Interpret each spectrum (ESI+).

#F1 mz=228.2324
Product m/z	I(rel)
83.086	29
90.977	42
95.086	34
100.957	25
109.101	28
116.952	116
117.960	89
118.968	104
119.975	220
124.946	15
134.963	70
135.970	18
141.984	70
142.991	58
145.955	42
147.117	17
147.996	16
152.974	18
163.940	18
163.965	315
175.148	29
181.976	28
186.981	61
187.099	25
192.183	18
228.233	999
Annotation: Likely inorganic or metal-containing ion. Estimated probability 0.80. RT 649 s.

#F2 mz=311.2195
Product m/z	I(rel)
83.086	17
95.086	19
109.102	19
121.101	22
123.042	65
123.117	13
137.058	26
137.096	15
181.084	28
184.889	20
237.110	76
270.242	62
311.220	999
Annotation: C16H32NaO4+; most likely C16H32O4 as [M+Na]+. No structure assigned. A better scan would help confirm this. Estimated probability 0.73. RT 651 s.
Peaks: 83.086 C6H11+; 95.086 C7H11+; 109.102 C8H13+; 121.101 C9H13+ (C7H19NaO4 lost); 123.042 C5H8NaO2+ (C11H24O2 lost); 123.117 C9H15+ (C7H17NaO4 lost); 137.058 C6H10NaO2+ (C10H22O2 lost); 137.096 C9H13O+ (C7H19NaO3 lost); 181.084 C8H14NaO3+ (C8H18O lost); 311.220 C16H32NaO4+ (precursor)

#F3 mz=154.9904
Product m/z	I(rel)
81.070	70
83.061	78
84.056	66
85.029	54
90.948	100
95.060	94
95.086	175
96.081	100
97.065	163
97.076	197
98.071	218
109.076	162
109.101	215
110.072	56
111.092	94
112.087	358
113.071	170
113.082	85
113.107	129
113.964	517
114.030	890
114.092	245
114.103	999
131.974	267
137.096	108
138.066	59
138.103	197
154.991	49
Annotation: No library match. No confident formula. RT 651 s.

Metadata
Source given for the study: environmental samples
MS platform: Q Exactive
Run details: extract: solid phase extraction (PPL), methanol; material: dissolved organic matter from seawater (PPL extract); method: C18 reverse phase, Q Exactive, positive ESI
Data set: Lab ETNP 2017 and 2018
Keywords: DOM, marine metabolomes
